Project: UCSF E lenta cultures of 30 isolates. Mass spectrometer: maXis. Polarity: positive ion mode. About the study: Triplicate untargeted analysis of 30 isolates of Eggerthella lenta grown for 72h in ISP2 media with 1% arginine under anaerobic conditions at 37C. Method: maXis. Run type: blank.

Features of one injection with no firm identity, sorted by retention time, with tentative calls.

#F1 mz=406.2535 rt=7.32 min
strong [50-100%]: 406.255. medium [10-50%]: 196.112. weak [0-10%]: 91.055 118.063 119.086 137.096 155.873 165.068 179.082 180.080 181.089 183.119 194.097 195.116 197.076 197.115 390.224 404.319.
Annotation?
[M+H]+ of C30H31N, probably diAMS, CC(C)(c1ccccc1)c1ccc(Nc2ccc(C(C)(C)c3ccccc3)cc2)cc1.
Chance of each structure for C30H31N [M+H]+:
0.83 diAMS, CC(C)(c1ccccc1)c1ccc(Nc2ccc(C(C)(C)c3ccccc3)cc2)cc1
0.17 something else
Fragment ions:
406.255: C30H32N+ precursor
390.224: C29H28N+ (loss of CH4)
196.112: C14H14N+
194.097: C14H12N+
119.086: C9H11+ (piece *C(C)(C)c1ccccc1)
91.055: C7H7+

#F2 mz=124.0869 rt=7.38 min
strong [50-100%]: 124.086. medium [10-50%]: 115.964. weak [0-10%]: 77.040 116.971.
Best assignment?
Likely formula C6H9N3 ([M+H]+, ion C6H10N3+).

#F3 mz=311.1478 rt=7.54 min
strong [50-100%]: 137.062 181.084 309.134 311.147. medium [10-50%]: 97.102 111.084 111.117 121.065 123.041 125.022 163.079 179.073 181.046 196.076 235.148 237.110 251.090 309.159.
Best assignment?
Best ion formula, uncertain: C14H24NaO6+. A better scan would help confirm this.

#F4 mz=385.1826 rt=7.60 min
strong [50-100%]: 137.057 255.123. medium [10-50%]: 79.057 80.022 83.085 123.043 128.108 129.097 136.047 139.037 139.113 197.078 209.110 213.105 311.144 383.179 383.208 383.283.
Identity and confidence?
Likely siloxane background ion. A better scan would help confirm this.

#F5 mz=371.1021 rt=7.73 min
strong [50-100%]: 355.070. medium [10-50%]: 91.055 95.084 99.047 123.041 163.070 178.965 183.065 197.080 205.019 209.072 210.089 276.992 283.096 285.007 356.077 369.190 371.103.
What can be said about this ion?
By mass alone: 91.055 C7H7+. Often a marker: 91.055 (benzyl or tropylium); isomers are possible.

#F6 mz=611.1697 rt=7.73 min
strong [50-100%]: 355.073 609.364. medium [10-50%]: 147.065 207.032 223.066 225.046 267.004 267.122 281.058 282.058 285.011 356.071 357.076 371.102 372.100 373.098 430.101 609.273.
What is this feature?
Best ion formula, uncertain: C21H28N10O10P+. The call may need more than this one scan.
Fragment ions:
147.065: C6H11O4+

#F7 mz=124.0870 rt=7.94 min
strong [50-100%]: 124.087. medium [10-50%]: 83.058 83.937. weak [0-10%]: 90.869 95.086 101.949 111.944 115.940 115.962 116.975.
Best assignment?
Best ion formula, uncertain: C6H10N3+.

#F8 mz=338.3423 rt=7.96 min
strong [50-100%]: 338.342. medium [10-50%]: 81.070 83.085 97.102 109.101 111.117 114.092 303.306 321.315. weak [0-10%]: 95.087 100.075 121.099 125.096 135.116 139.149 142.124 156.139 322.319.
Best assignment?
A weak lead: FA 22:1 amide, C22H43NO, [M+H]+.
Fragment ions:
338.342: C22H44NO+ precursor
321.315: C22H41O+ (loss of NH3)
303.306: C22H39+ (loss of H2O + NH3)
156.139: C9H18NO+ (loss of C13H26)
139.149: C10H19+ (loss of C12H25NO)
125.096: C8H13O+
114.092: C6H12NO+
111.117: C8H15+
109.101: C8H13+
100.075: C5H10NO+
97.102: C7H13+
83.085: C6H11+
81.070: C6H9+

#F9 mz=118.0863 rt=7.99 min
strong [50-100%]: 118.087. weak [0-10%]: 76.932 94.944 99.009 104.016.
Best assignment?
The ion is C5H12NO2+.

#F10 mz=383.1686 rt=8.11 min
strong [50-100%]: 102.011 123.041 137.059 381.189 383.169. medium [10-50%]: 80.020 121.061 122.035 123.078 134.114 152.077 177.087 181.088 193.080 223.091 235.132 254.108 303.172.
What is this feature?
Not annotated.

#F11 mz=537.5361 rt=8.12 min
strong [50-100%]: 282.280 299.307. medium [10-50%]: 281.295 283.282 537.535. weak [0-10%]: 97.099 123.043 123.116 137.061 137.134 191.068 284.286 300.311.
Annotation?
[M+H]+ of C34H68N2O2; a weak lead is N-[2-(hexadecanoylamino)ethyl]hexadecanamide, CCCCCCCCCCCCCCCC(=O)NCCNC(=O)CCCCCCCCCCCCCCC or something close to it.
Chance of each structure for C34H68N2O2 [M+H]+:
0.66 N-[2-(hexadecanoylamino)ethyl]hexadecanamide, CCCCCCCCCCCCCCCC(=O)NCCNC(=O)CCCCCCCCCCCCCCC
0.34 something else
Fragment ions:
537.535: C34H69N2O2+ precursor
299.307: C18H39N2O+
282.280: C18H36NO+
281.295: C18H37N2+

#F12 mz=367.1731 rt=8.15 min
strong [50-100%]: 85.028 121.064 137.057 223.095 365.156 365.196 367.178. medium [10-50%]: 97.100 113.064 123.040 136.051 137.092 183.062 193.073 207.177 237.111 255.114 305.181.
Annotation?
By mass alone: 85.028 C4H5O2+.

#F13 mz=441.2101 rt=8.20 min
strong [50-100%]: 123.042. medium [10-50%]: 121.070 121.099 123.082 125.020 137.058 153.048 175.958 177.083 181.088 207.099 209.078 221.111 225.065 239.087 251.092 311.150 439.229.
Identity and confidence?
Unknown.

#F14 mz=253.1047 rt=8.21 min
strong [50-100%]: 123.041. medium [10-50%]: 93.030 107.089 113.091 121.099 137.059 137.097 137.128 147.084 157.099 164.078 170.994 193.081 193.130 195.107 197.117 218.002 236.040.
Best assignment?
By mass alone: 137.097 C9H13O+.

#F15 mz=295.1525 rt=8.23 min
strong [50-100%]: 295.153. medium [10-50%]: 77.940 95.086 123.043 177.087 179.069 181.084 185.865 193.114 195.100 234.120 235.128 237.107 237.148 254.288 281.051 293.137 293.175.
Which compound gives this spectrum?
Best ion formula, uncertain: C14H24NaO5+. The call may need more than this one scan.
